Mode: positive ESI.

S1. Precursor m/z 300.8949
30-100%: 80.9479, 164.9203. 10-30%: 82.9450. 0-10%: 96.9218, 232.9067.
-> Reads as inorganic or metal-containing ion. It comes off at 0.3 min.

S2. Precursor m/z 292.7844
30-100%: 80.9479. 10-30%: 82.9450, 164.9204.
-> Reads as inorganic or metal-containing ion. It comes off at 0.4 min.

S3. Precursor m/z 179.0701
30-100%: 119.0491 [C8H7O+ loss of C2H4O2], 147.0439 [C9H7O2+ loss of CH4O]. 10-30%: 100.0243, 118.0347, 179.0701 [precursor]. 0-10%: 91.0542 [C7H7+ loss of C3H4O3], 137.0596 [C8H9O2+ loss of C2H2O].
-> [M+H]+ of C10H10O3; best candidate, uncertain: Methyl 4-hydroxycinnamate, COC(=O)C=Cc1ccc(O)cc1. Class: Cinnamic acids and derivatives. It comes off at 0.5 min.
Structure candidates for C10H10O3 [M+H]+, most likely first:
- Methyl 4-hydroxycinnamate, COC(=O)C=Cc1ccc(O)cc1 64%
- methyl (2E)-3-(3-hydroxyphenyl)acrylate, COC(=O)C=Cc1cccc(O)c1 4%
- not listed 32%

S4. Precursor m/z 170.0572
30-100%: 155.0337 [C8H6NNaO+•], 170.0571 [precursor]. 10-30%: 127.0388 [C7H6NNa+•]. 0-10%: 58.0655, 124.0757, 139.0388, 152.0704.
-> Tentatively 3-methyl-2-oxindole, CC1C(O)=Nc2ccccc21 or a related isomer (C9H9NO, [M+Na]+). Another ion of the same compound would help confirm this. It comes off at 0.5 min.

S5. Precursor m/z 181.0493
30-100%: 121.0647, 135.0802, 137.0596 [C8H9O2+ loss of CO2], 181.0491 [precursor]. 10-30%: 91.0542 [C7H7+ loss of C2H2O4], 93.0700 [C7H9+ loss of C2O4], 99.0437 [C5H7O2+ loss of C4H2O2], 107.0856, 149.0594, 163.0749.
-> Tentative composition C9H9O4+. It comes off at 0.6 min.

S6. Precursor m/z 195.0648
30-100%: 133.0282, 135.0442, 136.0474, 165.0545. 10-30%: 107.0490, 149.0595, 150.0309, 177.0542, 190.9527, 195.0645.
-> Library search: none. No confident formula. Precursor loses H2O to 177.0542, CH2O to 165.0545, CH2O2 to 149.0595, C2H4O2 to 135.0442. Low-mass fragments fit 107.0490 C7H7O+. It comes off at 0.8 min.

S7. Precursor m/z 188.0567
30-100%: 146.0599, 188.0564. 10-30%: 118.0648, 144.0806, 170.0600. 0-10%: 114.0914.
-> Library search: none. No confident formula. Low-mass fragments fit 118.0648 C8H8N+. It comes off at 0.8 min.

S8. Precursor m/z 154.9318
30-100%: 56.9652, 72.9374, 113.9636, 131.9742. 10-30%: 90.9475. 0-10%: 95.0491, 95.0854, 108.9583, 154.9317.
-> Reads as inorganic or metal-containing ion. It comes off at 1.0 min.

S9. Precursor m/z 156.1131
30-100%: 86.0965 [C5H12N+ loss of C2H2N2O], 156.1132 [precursor]. 10-30%: 128.1182 [C6H14N3+ loss of CO]. 0-10%: 72.9373, 114.9663, 115.9640.
-> Tentative composition C7H14N3O+. Another ion of the same compound would help confirm this. It comes off at 1.0 min.

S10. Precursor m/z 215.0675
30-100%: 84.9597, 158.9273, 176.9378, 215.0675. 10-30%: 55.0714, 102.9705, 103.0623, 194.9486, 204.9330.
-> The ion is C11H12NaO3+. Another ion of the same compound would help confirm this. It comes off at 2.2 min.

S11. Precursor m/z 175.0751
30-100%: 160.0520 [C10H8O2+•], 175.0751 [precursor]. 10-30%: 115.0544 [C9H7+ loss of C2H4O2]. 0-10%: 93.0697 [C7H9+ loss of C4H2O2], 95.0490 [C6H7O+ loss of C5H4O], 133.1011, 157.1011, 171.0291.
-> Ion C11H11O2+, likely [M+H]+ of C11H10O2; structure open. It comes off at 2.2 min.
Structure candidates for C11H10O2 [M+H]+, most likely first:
- 6-ethenyl-4-methoxy-2-benzofuran, C=Cc1cc(OC)c2cocc2c1 20%
- 3-methylnaphthalene-2,7-diol, Cc1cc2ccc(O)cc2cc1O 7%
- 7-methylnaphthalene-1,6-diol, Cc1cc2c(O)cccc2cc1O 6%
- not listed 67%

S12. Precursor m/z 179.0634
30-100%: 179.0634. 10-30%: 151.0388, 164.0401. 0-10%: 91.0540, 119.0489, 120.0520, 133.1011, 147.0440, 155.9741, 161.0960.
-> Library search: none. No confident formula. Low-mass fragments fit 91.0540 C7H7+. It comes off at 2.2 min.

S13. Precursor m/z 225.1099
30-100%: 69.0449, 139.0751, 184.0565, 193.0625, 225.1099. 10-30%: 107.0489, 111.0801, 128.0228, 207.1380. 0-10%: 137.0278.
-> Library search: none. No confident formula. Low-mass fragments fit 111.0801 C7H11O+, 107.0489 C7H7O+, 69.0449 C3H5N2+. It comes off at 2.6 min.

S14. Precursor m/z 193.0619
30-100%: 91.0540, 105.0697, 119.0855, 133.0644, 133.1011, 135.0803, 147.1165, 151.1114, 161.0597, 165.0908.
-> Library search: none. No confident formula. Low-mass fragments fit 105.0697 C8H9+, 91.0540 C7H7+. Possible markers: 91.0540 (benzyl or tropylium). It comes off at 2.6 min.

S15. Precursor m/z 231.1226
30-100%: 83.0856 [C6H11+ loss of C5H8O5], 111.0804 [C7H11O+ loss of C4H8O4], 175.0963 [C8H15O4+ loss of C3H4O], 231.1217 [precursor]. 10-30%: 55.0547 [C4H7+ loss of C7H12O5], 57.0340 [C3H5O+ loss of C8H14O4], 69.0702 [C5H9+ loss of C6H10O5], 153.0184, 157.0856 [C8H13O3+ loss of C3H6O2]. 0-10%: 129.0906 [C7H13O2+ loss of C4H6O3].
-> Ion C11H19O5+, likely [M+H]+ of C11H18O5; structure open. It comes off at 2.7 min.
Structure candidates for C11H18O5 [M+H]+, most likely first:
- 8-(oxiran-2-ylmethoxy)-8-oxooctanoic acid, O=C(O)CCCCCCC(=O)OCC1CO1 29%
- not listed 71%

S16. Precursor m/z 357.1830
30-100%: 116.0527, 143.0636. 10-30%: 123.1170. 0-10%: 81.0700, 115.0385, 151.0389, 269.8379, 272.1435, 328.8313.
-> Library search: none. Ranked ion formulas (unconfirmed): C17H29N2O4S+ (73% of fragment height). Low-mass fragments fit 123.1170 C9H15+, 115.0385 C5H7O3+. It comes off at 2.9 min.

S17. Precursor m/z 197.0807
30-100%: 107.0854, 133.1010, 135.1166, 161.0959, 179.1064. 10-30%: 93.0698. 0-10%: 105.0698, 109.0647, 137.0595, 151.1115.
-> The ion is C10H13O4+. This scan alone may not settle the call. Some main peaks are unassigned, so the spectrum may be mixed. It comes off at 3.0 min.

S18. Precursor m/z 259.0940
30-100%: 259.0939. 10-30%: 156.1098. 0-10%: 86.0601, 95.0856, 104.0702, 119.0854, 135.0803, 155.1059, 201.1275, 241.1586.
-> Tentative composition C13H16NaO4+. Another ion of the same compound would help confirm this. It comes off at 3.7 min.

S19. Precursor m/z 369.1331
30-100%: 111.0442 [C6H7O2+], 147.0440 [C9H7O2+], 153.0551 [C8H9O3+], 167.0702 [C9H11O3+], 207.0651 [C11H11O4+ loss of C10H10O2], 251.1053, 307.0956 [C19H15O4+ loss of C2H6O2], 315.0859 [C17H15O6+ loss of C4H6], 337.1075 [C20H17O5+ loss of CH4O], 369.1324 [precursor].
-> The ion is C21H21O6+. This scan alone may not settle the call. It comes off at 3.9 min.

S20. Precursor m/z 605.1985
30-100%: 408.1166 [C21H21NaO7+•], 605.1992 [precursor]. 10-30%: 393.0944 [C20H18NaO7+]. 0-10%: 80.8877, 177.0522 [C8H10NaO3+], 260.9844 [C6H6NaO10+], 274.3446, 378.1049.
-> Tentative composition C31H34NaO11+. Another ion of the same compound would help confirm this. It comes off at 4.1 min.

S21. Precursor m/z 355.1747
30-100%: 167.0701 [C9H11O3+ loss of C9H16O4], 323.0909. 10-30%: 55.0183 [C3H3O+], 121.0283 [C7H5O2+], 223.1327 [C13H19O3+ loss of C5H8O4], 245.0806, 252.0777, 267.1011 [C17H15O3+ loss of CH12O4], 295.0960. 0-10%: 235.0750.
-> Tentative composition C18H27O7+. It comes off at 4.1 min.

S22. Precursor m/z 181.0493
30-100%: 181.0494 [precursor]. 10-30%: 65.0389 [C5H5+ loss of C4H4O4], 93.0699 [C7H9+ loss of C2O4], 121.0647, 149.0596, 171.0649. 0-10%: 67.0546 [C5H7+ loss of C4H2O4], 85.0285 [C4H5O2+ loss of C5H4O2], 91.0542 [C7H7+ loss of C2H2O4], 95.0491 [C6H7O+ loss of C3H2O3].
-> Tentatively Syringic acid, COc1cc(C(=O)O)cc(OC)c1O or a related isomer (C9H10O5, [M+H-H2O]+). Class: Benzene and substituted derivatives. It comes off at 4.1 min.
Structure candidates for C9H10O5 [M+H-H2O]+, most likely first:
- Syringic acid, COc1cc(C(=O)O)cc(OC)c1O 36%
- not listed 64%

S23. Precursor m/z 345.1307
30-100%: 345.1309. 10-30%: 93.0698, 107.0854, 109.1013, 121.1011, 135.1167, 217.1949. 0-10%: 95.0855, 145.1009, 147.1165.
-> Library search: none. Ranked ion formulas (unconfirmed): C17H22NaO6+ (90% of fragment height); C14H26KO7+ (86% of fragment height). Low-mass fragments fit 147.1165 C11H15+, 145.1009 C11H13+, 135.1167 C10H15+, 121.1011 C9H13+, 109.1013 C8H13+, 107.0854 C8H11+, 95.0855 C7H11+, 93.0698 C7H9+. It comes off at 4.8 min.

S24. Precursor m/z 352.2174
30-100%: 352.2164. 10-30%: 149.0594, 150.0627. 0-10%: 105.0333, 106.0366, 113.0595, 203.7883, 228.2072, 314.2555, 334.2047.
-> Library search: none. No confident formula. Low-mass fragments fit 113.0595 C6H9O2+. It comes off at 4.8 min.

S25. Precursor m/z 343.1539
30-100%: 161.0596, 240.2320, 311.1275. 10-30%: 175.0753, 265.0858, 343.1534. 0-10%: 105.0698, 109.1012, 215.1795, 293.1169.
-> Tentative composition C20H23O5+. It comes off at 5.0 min.

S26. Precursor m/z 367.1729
30-100%: 86.0602, 367.1725 [precursor]. 10-30%: 98.0599, 119.0853 [C9H11+], 131.0854 [C10H11+], 145.1011 [C11H13+], 157.1010 [C12H13+], 178.1222, 282.1843. 0-10%: 81.0698 [C6H9+].
-> Tentative composition C17H28NaO7+. Another ion of the same compound would help confirm this. It comes off at 5.1 min.

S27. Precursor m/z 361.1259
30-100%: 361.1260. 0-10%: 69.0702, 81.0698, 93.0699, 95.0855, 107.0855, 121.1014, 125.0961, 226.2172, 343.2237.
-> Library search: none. No confident formula. Low-mass fragments fit 125.0961 C8H13O+, 121.1014 C9H13+, 107.0855 C8H11+, 95.0855 C7H11+, 93.0699 C7H9+, 81.0698 C6H9+, 69.0702 C5H9+. It comes off at 5.2 min.

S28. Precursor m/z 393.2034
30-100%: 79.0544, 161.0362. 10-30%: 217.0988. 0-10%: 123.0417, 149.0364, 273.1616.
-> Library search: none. Ranked ion formulas (unconfirmed): C18H34O7P+ (96% of fragment height); C23H30NaO4+ (100% of fragment height). Low-mass fragments fit 79.0544 C6H7+. It comes off at 5.5 min.

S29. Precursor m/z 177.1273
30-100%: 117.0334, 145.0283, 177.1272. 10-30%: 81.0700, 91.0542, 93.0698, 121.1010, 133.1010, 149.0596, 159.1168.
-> The ion is C12H17O+. It comes off at 5.7 min.

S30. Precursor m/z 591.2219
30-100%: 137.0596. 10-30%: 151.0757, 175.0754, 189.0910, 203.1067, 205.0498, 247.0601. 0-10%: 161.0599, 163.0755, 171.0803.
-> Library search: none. Ranked ion formulas (unconfirmed): C33H35O10+ (95% of fragment height). If right, neutral C33H34O10, [M+H]+. If C33H35O10+: fragments: 247.0601 C13H11O5+, 205.0498 C11H9O4+, 203.1067 C13H15O2+, 189.0910 C12H13O2+, 175.0754 C11H11O2+, 171.0803 C12H11O+, 163.0755 C10H11O2+, 161.0599 C10H9O2+, 151.0757 C9H11O2+, 137.0596 C8H9O2+. It comes off at 5.7 min.

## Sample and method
Source given for the study: environmental samples
Mass spectrometer: Q Exactive
Study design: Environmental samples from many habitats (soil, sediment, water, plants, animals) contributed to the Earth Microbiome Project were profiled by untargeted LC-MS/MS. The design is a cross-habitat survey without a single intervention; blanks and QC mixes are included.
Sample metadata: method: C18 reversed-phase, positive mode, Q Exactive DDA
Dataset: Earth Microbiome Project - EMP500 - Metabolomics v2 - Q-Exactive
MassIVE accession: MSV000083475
